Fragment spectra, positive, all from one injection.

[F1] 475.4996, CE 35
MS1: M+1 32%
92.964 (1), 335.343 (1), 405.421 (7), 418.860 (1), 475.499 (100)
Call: Ion C32H63N2+, likely [M]+ of C32H63N2; structure open. Class: Azoles. Confidence 0.71. tR 214 s.
Annotated peaks: 475.499: precursor | 405.421: C27H53N2+ loss of C5H10 | 335.343: C22H43N2+

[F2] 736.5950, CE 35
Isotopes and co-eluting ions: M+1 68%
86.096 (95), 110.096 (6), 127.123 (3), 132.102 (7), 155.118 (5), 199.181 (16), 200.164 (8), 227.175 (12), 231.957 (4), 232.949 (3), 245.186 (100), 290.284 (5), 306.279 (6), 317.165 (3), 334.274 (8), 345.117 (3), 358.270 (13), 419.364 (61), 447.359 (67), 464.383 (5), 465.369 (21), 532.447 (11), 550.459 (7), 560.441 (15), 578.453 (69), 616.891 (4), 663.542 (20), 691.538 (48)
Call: Neutral losses: C2H7N to 691.538. By mass alone: 132.102 C6H14NO2+, 110.096 C7H12N+, 86.096 C5H12N+. Commonly read as 86.096 (leucine or isoleucine immonium), though other structures fit. tR 214 s.

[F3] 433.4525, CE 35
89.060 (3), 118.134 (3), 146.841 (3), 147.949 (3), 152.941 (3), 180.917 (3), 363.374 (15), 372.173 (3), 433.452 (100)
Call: Best ion formula, uncertain: C29H57N2+. tR 215 s.

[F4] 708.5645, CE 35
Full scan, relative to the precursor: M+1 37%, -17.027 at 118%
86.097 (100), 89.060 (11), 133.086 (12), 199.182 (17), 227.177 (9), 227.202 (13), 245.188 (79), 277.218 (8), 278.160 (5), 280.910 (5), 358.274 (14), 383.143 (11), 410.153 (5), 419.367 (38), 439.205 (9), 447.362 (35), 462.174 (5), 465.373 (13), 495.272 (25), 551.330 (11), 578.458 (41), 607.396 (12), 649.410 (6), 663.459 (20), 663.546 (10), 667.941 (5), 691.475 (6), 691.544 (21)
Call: Best ion formula, uncertain: C39H74N5O6+. This ion alone may not settle the call. Confidence 0.74. tR 215 s.
Annotated peaks: 358.274: C23H36NO2+ | 245.188: C15H23N3+• | 86.097: C5H12N+

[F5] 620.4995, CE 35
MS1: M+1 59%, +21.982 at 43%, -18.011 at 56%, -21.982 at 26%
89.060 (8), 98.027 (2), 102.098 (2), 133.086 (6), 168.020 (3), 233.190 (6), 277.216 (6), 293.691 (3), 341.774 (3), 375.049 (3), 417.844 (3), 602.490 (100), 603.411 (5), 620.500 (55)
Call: Neutral losses: H2O to 602.490. Ranked ion formulas (unconfirmed): C36H66N3O5+ (64% of fragment height). The first would be C36H65N3O5 as [M+H]+. Under C36H66N3O5+: peaks explained: 602.490 C36H64N3O4+, 277.216 C18H29O2+, 233.190 C16H25O+. tR 215 s.

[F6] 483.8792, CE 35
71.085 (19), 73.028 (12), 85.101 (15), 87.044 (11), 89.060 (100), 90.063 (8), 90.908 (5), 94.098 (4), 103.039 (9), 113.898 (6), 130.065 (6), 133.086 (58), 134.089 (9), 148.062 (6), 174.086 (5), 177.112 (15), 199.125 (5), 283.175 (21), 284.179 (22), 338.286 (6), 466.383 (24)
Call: By mass alone: 148.062 C6H6N5+, 130.065 C9H8N+, 103.039 C4H7O3+, 89.060 C4H9O2+, 87.044 C4H7O2+, 85.101 C6H13+, 73.028 C3H5O2+, 71.085 C5H11+. Commonly read as 89.060 (polyethylene glycol unit), though other structures fit. The spectrum may be mixed. tR 215 s.

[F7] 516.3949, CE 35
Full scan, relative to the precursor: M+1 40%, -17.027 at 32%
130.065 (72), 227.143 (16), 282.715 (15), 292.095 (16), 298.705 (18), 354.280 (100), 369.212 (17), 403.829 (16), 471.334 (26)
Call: By mass alone: 130.065 C9H8N+. Commonly read as 130.065 (indole methylene), though other structures fit. Ranked ion formulas (unconfirmed): C34H50N3O+ (47% of fragment height). tR 216 s.

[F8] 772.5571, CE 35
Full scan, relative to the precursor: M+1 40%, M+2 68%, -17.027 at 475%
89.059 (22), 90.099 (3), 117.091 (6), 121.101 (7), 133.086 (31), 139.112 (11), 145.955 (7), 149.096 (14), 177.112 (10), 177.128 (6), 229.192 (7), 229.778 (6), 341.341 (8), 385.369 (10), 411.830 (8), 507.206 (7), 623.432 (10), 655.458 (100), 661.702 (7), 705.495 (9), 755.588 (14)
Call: By mass alone: 149.096 C10H13O+, 139.112 C9H15O+, 121.101 C9H13+, 117.091 C6H13O2+, 89.059 C4H9O2+. Commonly read as 89.059 (polyethylene glycol unit), though other structures fit. tR 216 s.

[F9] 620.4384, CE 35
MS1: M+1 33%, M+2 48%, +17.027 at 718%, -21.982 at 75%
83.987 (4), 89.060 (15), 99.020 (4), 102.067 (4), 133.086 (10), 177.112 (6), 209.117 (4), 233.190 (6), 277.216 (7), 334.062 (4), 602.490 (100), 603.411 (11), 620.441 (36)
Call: Composition C32H62NO10+; not identified further. This scan alone may not settle the call. tR 216 s.

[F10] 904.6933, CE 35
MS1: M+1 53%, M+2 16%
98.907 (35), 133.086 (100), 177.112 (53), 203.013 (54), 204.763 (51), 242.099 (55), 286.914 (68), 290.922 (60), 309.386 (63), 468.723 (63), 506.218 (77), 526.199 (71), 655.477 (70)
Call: Best ion formula, uncertain: C46H98NO15+. This scan alone may not settle the call. Much of the strong signal is not assigned to this ion. tR 216 s.

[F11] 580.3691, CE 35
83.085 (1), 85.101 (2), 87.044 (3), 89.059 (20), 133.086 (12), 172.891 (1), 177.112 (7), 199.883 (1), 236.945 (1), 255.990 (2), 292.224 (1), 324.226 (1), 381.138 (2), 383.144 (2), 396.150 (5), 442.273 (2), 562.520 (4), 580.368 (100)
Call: By mass alone: 89.059 C4H9O2+, 87.044 C4H7O2+, 85.101 C6H13+, 83.085 C6H11+. Commonly read as 89.059 (polyethylene glycol unit), though other structures fit. The spectrum may be mixed. tR 217 s.

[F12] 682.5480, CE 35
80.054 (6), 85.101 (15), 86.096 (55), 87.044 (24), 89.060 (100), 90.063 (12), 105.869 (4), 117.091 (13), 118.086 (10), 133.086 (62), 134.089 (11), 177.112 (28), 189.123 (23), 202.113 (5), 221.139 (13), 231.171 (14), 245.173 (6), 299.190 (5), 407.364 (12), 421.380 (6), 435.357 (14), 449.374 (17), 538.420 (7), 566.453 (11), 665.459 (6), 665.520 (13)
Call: Best ion formula, uncertain: C37H72N5O6+. Confidence 0.57. The spectrum may be mixed. tR 217 s.
Annotated peaks: 665.520: C37H69N4O6+ loss of NH3 | 566.453: C32H60N3O5+ | 538.420: C30H56N3O5+ | 449.374: C27H49N2O3+ | 435.357: C26H47N2O3+ | 407.364: C25H47N2O2+ | 231.171: C11H23N2O3+ | 189.123: C8H17N2O3+ | 118.086: C5H12NO2+ | 117.091: C6H13O2+ | 87.044: C4H7O2+ | 86.096: C5H12N+ | 85.101: C6H13+

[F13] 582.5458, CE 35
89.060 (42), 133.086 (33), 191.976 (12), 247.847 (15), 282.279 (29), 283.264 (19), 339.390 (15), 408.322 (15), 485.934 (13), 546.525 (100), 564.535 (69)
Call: Ion C36H72NO4+, likely [M+H]+ of C36H71NO4; structure open. Confidence 0.81. The spectrum may be mixed. tR 217 s.
Annotated peaks: 564.535: C36H70NO3+ loss of H2O | 546.525: C36H68NO2+ loss of 2 H2O | 283.264: C18H35O2+ | 282.279: C18H36NO+

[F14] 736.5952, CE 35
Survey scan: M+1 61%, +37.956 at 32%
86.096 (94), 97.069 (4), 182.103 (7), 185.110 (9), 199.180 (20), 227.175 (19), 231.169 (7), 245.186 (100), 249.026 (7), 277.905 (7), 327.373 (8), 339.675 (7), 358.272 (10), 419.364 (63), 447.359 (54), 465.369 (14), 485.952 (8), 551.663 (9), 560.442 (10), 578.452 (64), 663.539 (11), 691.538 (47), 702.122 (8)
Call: Neutral losses: C2H7N to 691.538. By mass alone: 86.096 C5H12N+. Commonly read as 86.096 (leucine or isoleucine immonium), though other structures fit. tR 217 s.

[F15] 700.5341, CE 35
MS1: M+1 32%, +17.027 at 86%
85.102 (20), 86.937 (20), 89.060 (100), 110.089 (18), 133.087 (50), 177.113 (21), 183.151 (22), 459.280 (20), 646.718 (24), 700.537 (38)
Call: By mass alone: 89.060 C4H9O2+, 85.102 C6H13+. Commonly read as 89.060 (polyethylene glycol unit), though other structures fit. tR 218 s.

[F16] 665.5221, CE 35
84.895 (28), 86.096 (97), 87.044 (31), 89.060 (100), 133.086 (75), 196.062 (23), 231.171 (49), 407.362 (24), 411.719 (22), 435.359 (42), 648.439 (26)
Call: Best ion formula, uncertain: C37H69N4O6+. Confidence 0.57. The spectrum may be mixed. tR 218 s.
Annotated peaks: 435.359: C26H47N2O3+ | 407.362: C25H47N2O2+ | 231.171: C11H23N2O3+ | 196.062: C12H8N2O+• | 87.044: C4H7O2+ | 86.096: C5H12N+

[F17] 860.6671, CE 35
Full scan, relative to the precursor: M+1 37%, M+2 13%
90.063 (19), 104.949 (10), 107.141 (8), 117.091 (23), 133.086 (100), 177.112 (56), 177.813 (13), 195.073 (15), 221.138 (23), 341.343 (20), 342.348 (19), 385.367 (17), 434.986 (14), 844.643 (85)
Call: [M+NH4]+ of C44H90O14; a weak lead is CCCCCCCCCCCCCCCCCCOCCOCCOCCOCCOCCOCCOCCOCCOCCOCCOCCOCCOCCO or something close to it. Confidence 0.54. tR 219 s.
Possible structures for C44H90O14 [M+NH4]+ (probability): CCCCCCCCCCCCCCCCCCOCCOCCOCCOCCOCCOCCOCCOCCOCCOCCOCCOCCOCCO, p=0.54 | not listed, p=0.46
Annotated peaks: 385.367: C24H49O3+ | 221.138: C10H21O5+ | 177.112: C8H17O4+ | 117.091: C6H13O2+

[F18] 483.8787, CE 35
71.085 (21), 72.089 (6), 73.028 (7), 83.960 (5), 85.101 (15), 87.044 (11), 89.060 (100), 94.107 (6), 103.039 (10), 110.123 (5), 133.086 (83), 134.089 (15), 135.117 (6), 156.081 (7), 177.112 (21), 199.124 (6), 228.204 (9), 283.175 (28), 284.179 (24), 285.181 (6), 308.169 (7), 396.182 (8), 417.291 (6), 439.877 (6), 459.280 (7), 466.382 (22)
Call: By mass alone: 156.081 C11H10N+, 135.117 C10H15+, 103.039 C4H7O3+, 89.060 C4H9O2+, 87.044 C4H7O2+, 85.101 C6H13+, 73.028 C3H5O2+, 71.085 C5H11+. Commonly read as 89.060 (polyethylene glycol unit), though other structures fit. The spectrum may be mixed. tR 219 s.

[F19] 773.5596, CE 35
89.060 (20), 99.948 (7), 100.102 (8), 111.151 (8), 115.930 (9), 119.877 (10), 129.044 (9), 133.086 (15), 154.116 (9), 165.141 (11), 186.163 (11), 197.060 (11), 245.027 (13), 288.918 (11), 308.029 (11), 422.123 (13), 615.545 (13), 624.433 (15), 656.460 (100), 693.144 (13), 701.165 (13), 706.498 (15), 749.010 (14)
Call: By mass alone: 129.044 C8H5N2+, 89.060 C4H9O2+. Commonly read as 89.060 (polyethylene glycol unit), though other structures fit. The spectrum may be mixed. tR 219 s.

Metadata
Species: Homo sapiens
Mass spectrometer: Obitrap ID-X Tribrid
Material: tibial bone
Time: 834 days post-mortem
Clinical group: deceased body donor
Method: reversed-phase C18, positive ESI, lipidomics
Decomposition stage: Skeletonised
Data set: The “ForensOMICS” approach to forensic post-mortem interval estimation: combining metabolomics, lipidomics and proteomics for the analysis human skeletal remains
